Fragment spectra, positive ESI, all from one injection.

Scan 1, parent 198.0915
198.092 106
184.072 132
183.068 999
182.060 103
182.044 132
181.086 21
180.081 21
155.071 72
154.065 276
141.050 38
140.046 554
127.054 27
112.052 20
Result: Tentative composition C13H12NO+. Confidence 0.79. RT 1.9 min. Energy setting: 15.
Fragment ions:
154.065 C11H8N+ (C2H4O lost)
182.060 C12H8NO+ (CH4 lost)
198.092 C13H12NO+ precursor

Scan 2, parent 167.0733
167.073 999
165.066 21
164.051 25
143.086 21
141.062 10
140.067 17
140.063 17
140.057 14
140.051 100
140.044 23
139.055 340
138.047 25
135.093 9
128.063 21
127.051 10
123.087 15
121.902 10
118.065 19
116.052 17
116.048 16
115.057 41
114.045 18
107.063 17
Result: No confident match or formula. RT 2.3 min. Energy setting: 15.

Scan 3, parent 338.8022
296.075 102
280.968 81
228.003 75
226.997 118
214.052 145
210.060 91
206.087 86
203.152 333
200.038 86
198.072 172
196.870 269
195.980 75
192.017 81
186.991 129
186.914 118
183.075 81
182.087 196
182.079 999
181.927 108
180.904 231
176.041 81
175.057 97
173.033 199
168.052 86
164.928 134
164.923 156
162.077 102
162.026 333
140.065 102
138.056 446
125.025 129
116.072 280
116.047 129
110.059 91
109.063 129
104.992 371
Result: Fragments with one fitting formula: 125.025 C6H5O3+, 116.072 C5H10NO2+. RT 0.7 min. Energy setting: 15.

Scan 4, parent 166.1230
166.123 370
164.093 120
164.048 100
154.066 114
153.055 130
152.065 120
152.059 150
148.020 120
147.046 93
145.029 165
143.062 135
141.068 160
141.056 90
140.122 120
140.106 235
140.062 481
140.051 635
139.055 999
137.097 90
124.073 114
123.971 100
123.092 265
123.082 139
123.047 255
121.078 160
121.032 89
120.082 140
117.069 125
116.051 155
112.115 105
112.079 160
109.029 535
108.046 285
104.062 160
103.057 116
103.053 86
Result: Tentative composition C10H16NO+. Much of the strong signal is not assigned to this ion. RT 2.2 min. Energy setting: 15.

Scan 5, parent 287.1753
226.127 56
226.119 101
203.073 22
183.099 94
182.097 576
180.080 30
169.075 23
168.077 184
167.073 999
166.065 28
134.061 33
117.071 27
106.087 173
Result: [M+H]+ of C17H22N2O2, probably CC(OCC[N+](C)(C)[O-])(c1ccccc1)c1ccccn1. Class: Benzene and substituted derivatives. Confidence 0.70. RT 3.0 min. Energy setting: 15.
Fragment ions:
106.087 C4H12NO2+
182.097 C13H12N+
Chance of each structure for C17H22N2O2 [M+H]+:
CC(OCC[N+](C)(C)[O-])(c1ccccc1)c1ccccn1, p=0.70
other, p=0.30

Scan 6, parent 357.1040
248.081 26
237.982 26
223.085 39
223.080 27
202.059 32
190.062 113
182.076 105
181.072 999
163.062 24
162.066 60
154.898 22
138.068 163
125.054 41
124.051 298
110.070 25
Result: Ion C13H17N4O8+, likely [M+H]+ of C13H16N4O8; structure open. This scan alone may not settle the call. Confidence 0.75. RT 1.2 min. Energy setting: 15.
Fragment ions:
124.051 C5H6N3O+
162.066 C8H8N3O+
181.072 C7H9N4O2+
190.062 C9H8N3O2+

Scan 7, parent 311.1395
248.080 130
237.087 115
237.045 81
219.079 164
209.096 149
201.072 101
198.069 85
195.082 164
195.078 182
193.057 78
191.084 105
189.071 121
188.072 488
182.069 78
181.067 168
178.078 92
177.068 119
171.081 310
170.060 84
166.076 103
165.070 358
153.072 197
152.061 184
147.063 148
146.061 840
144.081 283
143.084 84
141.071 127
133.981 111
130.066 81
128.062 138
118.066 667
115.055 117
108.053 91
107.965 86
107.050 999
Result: Tentatively O=C(O)C(Cc1c[nH]c2ccccc12)NCc1ccccc1O or a related isomer (C18H18N2O3, [M+H]+). Confidence 0.58. RT 3.5 min. Energy setting: 15.
Fragment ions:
107.050 C7H7O+
115.055 C9H7+
118.066 C8H8N+
130.066 C9H8N+
141.071 C11H9+
143.084 C11H11+
144.081 C10H10N+
146.061 C9H8NO+
165.070 C13H9+
170.060 C11H8NO+
171.081 C12H11O+
177.068 C14H9+
188.072 C11H10NO2+
189.071 C15H9+
195.078 C9H11N2O3+
201.072 C16H9+
209.096 C15H13O+
219.079 C16H11O+ (C2H8N2O2 lost)
Chance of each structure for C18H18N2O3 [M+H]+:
O=C(O)C(Cc1c[nH]c2ccccc12)NCc1ccc(O)cc1, p=0.29
O=C(O)C(Cc1c[nH]c2ccccc12)NCc1ccccc1O, p=0.13
other, p=0.58

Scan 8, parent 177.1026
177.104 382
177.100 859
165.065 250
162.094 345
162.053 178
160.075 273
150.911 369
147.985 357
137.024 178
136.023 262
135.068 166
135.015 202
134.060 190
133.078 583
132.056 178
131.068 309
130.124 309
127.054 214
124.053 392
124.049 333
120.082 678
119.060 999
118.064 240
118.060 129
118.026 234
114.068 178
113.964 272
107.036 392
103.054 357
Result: Tentative composition C10H13N2O+. Much of the strong signal is not assigned to this ion. RT 1.5 min. Energy setting: 15.

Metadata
Instrument: Waters SYNAPT G2-S
